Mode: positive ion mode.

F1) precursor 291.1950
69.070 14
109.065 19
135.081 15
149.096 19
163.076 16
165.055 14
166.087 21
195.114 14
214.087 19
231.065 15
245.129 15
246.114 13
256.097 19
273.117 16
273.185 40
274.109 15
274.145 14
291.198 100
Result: Neutral losses: H2O to 273.185. Fragments with one fitting formula: 149.096 C10H13O+, 135.081 C9H11O+, 109.065 C7H9O+. It comes off at 10.0 min.

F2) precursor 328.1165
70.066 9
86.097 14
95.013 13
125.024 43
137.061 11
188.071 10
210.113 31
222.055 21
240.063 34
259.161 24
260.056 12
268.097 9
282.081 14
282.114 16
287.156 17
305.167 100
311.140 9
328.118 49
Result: Neutral losses: CH2O2 to 282.114, C5H8 to 260.056. Fragments with one fitting formula: 125.024 C6H5O3+, 95.013 C5H3O2+, 86.097 C5H12N+. It comes off at 10.0 min.

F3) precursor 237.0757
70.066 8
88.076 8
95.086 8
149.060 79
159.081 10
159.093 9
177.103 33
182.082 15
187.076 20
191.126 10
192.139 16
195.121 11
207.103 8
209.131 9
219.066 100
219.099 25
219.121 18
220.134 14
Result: Main product ions: 219.066 C12H11O4+, 159.081 C11H11O+, 149.060 C9H9O2+. Likely formula C12H12O5 ([M+H]+, ion C12H13O5+). It comes off at 10.0 min.

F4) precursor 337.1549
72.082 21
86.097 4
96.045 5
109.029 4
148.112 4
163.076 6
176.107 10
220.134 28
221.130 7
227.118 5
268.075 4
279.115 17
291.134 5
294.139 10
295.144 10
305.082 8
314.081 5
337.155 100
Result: Likely formula C20H20N2O3 ([M+H]+, ion C20H21N2O3+). A better scan would help confirm this. It comes off at 10.0 min.

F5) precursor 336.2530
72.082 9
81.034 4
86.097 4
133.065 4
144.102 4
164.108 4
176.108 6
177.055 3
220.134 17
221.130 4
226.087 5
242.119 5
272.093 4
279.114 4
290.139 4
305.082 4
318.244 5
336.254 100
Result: Main product ions: 220.134 C13H18NO2+, 176.108 C11H14NO+, 72.082 C4H10N+. Tentative composition C20H34NO3+. It comes off at 10.0 min.

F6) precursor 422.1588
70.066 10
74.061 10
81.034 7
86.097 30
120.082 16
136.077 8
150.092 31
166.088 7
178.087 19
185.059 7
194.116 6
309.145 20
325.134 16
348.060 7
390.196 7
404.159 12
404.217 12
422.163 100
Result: Fragments with one fitting formula: 150.092 C9H12NO+, 120.082 C8H10N+, 86.097 C5H12N+. Often a marker: 120.082 (phenylalanine immonium), 86.097 (leucine or isoleucine immonium); isomers are possible. It comes off at 10.0 min.

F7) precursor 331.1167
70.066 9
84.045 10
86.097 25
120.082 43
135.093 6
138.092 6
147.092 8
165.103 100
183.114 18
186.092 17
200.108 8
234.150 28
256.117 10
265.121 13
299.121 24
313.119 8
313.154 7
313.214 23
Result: Fragments with one fitting formula: 165.103 C9H13N2O+, 120.082 C8H10N+, 86.097 C5H12N+. Often a marker: 120.082 (phenylalanine immonium), 86.097 (leucine or isoleucine immonium); isomers are possible. It comes off at 10.0 min.

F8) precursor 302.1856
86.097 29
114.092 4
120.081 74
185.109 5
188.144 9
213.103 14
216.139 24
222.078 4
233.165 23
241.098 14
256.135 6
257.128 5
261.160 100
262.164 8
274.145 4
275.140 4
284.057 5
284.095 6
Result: Tentative formulas, best first: C17H24N3O2+ 0.33. Fragments with one fitting formula: 120.081 C8H10N+, 86.097 C5H12N+. Often a marker: 120.081 (phenylalanine immonium), 86.097 (leucine or isoleucine immonium); isomers are possible. It comes off at 10.0 min.

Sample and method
Source given for the study: cereal vinegar sediment (food)
Acquired on: Q Exactive HF-X
This injection: method: positive mode, HSS T3, Q Exactive HF-X; material: cereal vinegar sediment; extract: 80% methanol
Data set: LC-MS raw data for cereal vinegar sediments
Keywords: cereal vinegar sediment, LC-MS
